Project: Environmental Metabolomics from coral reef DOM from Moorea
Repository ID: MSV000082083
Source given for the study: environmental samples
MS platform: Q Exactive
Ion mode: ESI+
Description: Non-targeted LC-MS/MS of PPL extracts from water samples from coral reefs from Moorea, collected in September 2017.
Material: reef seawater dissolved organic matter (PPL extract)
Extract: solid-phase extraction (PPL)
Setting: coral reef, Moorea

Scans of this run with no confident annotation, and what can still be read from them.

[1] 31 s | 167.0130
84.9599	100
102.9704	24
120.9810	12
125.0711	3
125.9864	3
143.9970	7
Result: Likely inorganic or metal-containing ion.

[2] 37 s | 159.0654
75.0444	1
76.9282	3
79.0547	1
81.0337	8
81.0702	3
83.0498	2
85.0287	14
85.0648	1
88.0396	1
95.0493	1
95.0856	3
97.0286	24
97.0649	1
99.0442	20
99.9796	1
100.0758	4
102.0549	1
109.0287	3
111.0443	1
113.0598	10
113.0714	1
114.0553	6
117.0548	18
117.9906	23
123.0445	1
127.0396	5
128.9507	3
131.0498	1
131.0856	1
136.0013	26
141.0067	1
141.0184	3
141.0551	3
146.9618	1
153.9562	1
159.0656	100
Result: Neutral losses: CH4O to 127.0396, C2H2O to 117.0548, CH2O2 to 113.0598, C2H4O2 to 99.0442. C7H11O4+; most likely C7H10O4 as [M+H]+. No structure assigned.

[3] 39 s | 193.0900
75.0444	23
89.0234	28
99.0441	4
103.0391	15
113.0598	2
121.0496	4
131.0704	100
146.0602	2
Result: Fragments: 131.0704 C6H11O3+, 103.0391 C4H7O3+, 89.0234 C3H5O3+, 75.0444 C3H7O2+. C8H17O3S+; most likely C8H17O3S as [M]+. No structure assigned.
Structure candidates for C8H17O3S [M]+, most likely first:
  COC(=O)C(O)CCC[S+](C)C (in silico) 12%
  COC(=O)C(CC[S+](C)C)OC (in silico) 3%
  other 85%

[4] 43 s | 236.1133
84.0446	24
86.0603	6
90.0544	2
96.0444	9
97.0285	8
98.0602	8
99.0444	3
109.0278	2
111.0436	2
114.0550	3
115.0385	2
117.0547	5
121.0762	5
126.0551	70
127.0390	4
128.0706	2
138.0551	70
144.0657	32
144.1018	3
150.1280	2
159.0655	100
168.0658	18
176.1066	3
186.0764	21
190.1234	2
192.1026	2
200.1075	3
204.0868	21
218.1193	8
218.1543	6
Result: Neutral losses: CH4O to 204.0868. Peaks explained: 159.0655 C7H11O4+, 138.0551 C7H8NO2+, 126.0551 C6H8NO2+. C9H18NO6+; most likely C9H17NO6 as [M+H]+. No structure assigned.

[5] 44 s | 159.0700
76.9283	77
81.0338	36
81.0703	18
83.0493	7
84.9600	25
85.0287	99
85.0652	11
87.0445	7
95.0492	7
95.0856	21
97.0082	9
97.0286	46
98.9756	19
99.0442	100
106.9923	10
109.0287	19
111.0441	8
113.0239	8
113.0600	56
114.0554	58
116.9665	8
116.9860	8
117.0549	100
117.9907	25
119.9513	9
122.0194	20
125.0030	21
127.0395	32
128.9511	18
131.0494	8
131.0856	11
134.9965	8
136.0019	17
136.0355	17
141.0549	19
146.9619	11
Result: Likely inorganic or metal-containing ion. This scan alone may not settle the call.

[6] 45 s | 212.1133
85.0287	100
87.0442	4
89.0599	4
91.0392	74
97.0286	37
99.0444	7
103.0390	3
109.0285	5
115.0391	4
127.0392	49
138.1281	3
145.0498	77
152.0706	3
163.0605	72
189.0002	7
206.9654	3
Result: Fragment formulas: 145.0498 C6H9O4+, 91.0392 C3H7O3+, 85.0287 C4H5O2+. Tentatively Methyl beta-galactoside, COC1OC(CO)C(O)C(O)C1O or a related isomer (C7H14O6, [M+NH4]+). Class: Organooxygen compounds.
Structure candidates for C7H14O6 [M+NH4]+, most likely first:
  Methyl beta-galactoside, COC1OC(CO)C(O)C(O)C1O 51%
  1-(5-hydroxy-4-methoxy-1,3-dioxan-2-yl)ethane-1,2-diol, COC1OC(C(O)CO)OCC1O 11%
  other 38%

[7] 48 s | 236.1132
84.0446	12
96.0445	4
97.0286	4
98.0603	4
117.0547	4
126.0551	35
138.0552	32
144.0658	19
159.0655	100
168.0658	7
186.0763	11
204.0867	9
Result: Main product ions: 159.0655 C7H11O4+, 138.0552 C7H8NO2+, 126.0551 C6H8NO2+. C9H18NO6+; most likely C9H17NO6 as [M+H]+. No structure assigned.

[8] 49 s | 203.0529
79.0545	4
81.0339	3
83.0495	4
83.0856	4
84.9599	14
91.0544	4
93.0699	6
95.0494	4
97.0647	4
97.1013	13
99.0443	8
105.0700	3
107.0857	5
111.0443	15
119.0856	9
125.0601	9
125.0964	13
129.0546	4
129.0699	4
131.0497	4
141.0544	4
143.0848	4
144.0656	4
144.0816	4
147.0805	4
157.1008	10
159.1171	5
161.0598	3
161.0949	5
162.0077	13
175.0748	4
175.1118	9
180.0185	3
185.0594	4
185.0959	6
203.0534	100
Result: Composition C6H12NaO6+; not identified further. This ion alone may not settle the call.
